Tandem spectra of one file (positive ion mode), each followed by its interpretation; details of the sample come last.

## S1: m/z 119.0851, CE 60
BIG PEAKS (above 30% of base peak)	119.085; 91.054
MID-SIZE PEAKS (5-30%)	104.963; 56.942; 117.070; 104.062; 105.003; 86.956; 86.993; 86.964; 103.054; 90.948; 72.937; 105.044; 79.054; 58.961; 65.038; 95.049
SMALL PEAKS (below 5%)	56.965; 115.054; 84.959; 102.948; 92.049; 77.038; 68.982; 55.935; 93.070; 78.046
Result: Best ion formula, uncertain: C9H11+. Possibly formed in the source. The spectrum may be mixed. tR 8.8 min.

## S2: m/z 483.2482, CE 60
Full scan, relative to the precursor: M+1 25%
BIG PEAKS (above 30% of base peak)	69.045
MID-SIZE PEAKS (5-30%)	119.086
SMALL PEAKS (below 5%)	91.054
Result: Tentative formulas, best first: C27H35N2O6+ (93% of fragment height). The first would be C27H34N2O6 as [M+H]+. Under C27H35N2O6+: fragments: 119.086 C9H11+, 69.045 C3H5N2+. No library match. tR 8.8 min.

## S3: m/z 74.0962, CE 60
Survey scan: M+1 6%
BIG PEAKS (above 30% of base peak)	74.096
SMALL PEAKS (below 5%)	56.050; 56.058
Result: Ion formula C4H12N+; adduct and structure open. This scan alone may not settle the call. tR 8.8 min.

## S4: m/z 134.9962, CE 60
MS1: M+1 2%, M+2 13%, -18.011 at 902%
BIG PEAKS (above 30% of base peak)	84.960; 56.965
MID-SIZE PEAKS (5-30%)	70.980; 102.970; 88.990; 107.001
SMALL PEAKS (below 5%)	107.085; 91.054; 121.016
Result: Probably not a sample metabolite as such: calcium adduct ion, CaC2H7O4+. Confidence 0.78. tR 8.8 min.

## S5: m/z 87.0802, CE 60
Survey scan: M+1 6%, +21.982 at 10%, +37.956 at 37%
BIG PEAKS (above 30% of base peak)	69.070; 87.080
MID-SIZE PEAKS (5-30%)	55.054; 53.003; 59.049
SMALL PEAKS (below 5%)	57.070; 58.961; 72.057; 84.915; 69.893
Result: C5H11O+; most likely C5H10O as [M+H]+. No structure assigned. This scan alone may not settle the call. Confidence 0.92. tR 8.8 min.
Fragment ions: 87.080 precursor; 69.070 C5H9+ (loss of H2O); 59.049 C3H7O+ (loss of C2H4); 57.070 C4H9+ (loss of CH2O); 55.054 C4H7+ (loss of CH4O)
Ranked candidates for C5H10O [M+H]+: Cyclopentanol, OC1CCCC1 (23%); 2-Methyltetrahydrofuran, CC1CCCO1 (5%); Isoprenol, C=C(C)CCO (4%); Tetrahydropyran, C1CCOCC1 (3%); none of these (65%)

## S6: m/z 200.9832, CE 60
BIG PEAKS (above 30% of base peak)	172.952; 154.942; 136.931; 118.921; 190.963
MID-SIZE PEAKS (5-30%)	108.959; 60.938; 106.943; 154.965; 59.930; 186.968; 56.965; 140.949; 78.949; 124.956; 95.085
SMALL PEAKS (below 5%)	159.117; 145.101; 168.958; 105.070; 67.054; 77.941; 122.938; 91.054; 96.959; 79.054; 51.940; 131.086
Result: Likely inorganic or metal-containing ion. Confidence 0.80. The spectrum may be mixed. tR 8.8 min.

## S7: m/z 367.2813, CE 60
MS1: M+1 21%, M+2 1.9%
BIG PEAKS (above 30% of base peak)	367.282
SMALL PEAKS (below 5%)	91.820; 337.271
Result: Best ion formula, uncertain: C20H40NaO4+. This scan alone may not settle the call. tR 8.8 min.

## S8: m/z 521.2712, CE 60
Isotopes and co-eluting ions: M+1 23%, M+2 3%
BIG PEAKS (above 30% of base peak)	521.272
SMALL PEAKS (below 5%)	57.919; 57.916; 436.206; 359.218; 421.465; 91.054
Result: Best ion formula, uncertain: C26H42NaO9+. Another ion of the same compound would help confirm this. tR 8.8 min.

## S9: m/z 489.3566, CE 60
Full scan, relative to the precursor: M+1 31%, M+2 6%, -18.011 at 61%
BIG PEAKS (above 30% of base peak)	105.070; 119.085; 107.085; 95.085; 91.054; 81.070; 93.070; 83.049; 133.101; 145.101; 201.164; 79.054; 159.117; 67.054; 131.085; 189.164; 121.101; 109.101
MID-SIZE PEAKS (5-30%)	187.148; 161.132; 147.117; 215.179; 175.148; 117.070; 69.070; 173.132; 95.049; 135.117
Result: C30H49O5+; most likely C30H48O5 as [M+H]+. No structure assigned. Class: Prenol lipids. Confidence 0.95. tR 8.8 min.
Fragment ions: 215.179 C16H23+; 201.164 C15H21+; 189.164 C14H21+; 187.148 C14H19+; 175.148 C13H19+; 173.132 C13H17+; 161.132 C12H17+; 159.117 C12H15+; 147.117 C11H15+; 145.101 C11H13+; 135.117 C10H15+; 133.101 C10H13+; 131.085 C10H11+; 121.101 C9H13+; 119.085 C9H11+; 117.070 C9H9+; 109.101 C8H13+; 107.085 C8H11+; 105.070 C8H9+; 95.085 C7H11+; 95.049 C6H7O+; 93.070 C7H9+; 91.054 C7H7+; 83.049 C5H7O+; 81.070 C6H9+; 79.054 C6H7+; 69.070 C5H9+; 67.054 C5H7+
Ranked candidates for C30H48O5 [M+H]+: euscaphic acid, CC1CCC2(C(=O)O)CCC3(C)C(=CCC4C5(C)CC(O)C(O)C(C)(C)C5CCC43C)C2C1(C)O (11%); Asiatic Acid, CC1CCC2(C(=O)O)CCC3(C)C(=CCC4C5(C)CC(O)C(O)C(C)(CO)C5CCC43C)C2C1C (9%); CC1CC(C(=O)O)C2CCC3(C)C(=CCC4C5(C)CC(O)C(O)C(C)(CO)C5CCC43C)C2C1C (5%); CC1CCC2(C(=O)O)CCC3(C)C(=CCC4C5(C)CCC(O)(O)C(C)(CO)C5CCC43C)C2C1C (3%); arjunic acid, CC1(C)CCC2(C(=O)O)CCC3(C)C(=CCC4C5(C)CC(O)C(O)C(C)(C)C5CCC43C)C2C1O (3%); none of these (69%)

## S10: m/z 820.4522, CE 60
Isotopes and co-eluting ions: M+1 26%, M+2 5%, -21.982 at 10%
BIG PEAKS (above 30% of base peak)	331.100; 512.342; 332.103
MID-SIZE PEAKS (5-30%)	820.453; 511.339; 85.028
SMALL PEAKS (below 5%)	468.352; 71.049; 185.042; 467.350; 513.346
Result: C42H68NaO14+; most likely C42H68O14 as [M+Na]+. No structure assigned. The selected precursor is its M+1 isotope peak. Confidence 0.92. tR 8.9 min.

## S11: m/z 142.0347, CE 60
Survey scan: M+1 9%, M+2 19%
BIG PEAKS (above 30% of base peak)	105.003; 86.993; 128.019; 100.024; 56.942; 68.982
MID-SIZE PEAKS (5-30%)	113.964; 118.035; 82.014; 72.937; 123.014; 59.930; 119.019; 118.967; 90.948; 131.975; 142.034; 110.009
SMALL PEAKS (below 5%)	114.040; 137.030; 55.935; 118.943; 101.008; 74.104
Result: Losses from the precursor: C2H2O to 100.024, C2H4O2 to 82.014. No confident formula. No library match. tR 8.9 min.

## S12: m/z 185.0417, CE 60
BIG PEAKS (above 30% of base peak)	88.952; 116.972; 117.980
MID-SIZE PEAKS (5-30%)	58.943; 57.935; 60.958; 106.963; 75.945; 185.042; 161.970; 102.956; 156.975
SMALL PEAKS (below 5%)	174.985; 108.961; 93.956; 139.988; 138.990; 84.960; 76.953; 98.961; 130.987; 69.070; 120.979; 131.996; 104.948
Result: Likely inorganic or metal-containing ion. Confidence 0.80. The spectrum may be mixed. tR 8.9 min.

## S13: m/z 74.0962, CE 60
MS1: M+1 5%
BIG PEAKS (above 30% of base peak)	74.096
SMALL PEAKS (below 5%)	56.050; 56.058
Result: Ion formula C4H12N+; adduct and structure open. This scan alone may not settle the call. tR 8.9 min.

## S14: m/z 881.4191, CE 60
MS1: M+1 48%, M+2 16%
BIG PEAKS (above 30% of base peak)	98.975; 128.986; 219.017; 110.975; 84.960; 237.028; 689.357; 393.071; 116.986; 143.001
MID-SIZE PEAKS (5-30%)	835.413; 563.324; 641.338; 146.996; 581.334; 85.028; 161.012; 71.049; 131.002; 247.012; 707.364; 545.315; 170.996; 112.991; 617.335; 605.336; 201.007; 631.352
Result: Losses from the precursor: CH2O2 to 835.413. Low-mass fragments fit 85.028 C4H5O2+, 71.049 C4H7O+. No confident formula. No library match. tR 8.9 min.

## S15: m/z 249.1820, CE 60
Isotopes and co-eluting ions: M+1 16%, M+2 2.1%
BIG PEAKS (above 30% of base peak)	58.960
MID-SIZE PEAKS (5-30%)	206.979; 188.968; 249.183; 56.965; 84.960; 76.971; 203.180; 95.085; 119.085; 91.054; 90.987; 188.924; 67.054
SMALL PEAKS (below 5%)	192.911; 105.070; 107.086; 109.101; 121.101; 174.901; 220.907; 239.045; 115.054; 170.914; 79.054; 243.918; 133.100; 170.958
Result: Low-mass fragments fit 95.085 C7H11+, 67.054 C5H7+. No confident formula. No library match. tR 8.9 min.

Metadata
Instrument: Thermo Q Exactive Orbitrap
Sample: method: positive mode; run type: pooled QC; material: Plant; chromatography: Reversed phase; ACQUITY UPLC BEH C18 (100 x 2.1mm,1.7um)
Project: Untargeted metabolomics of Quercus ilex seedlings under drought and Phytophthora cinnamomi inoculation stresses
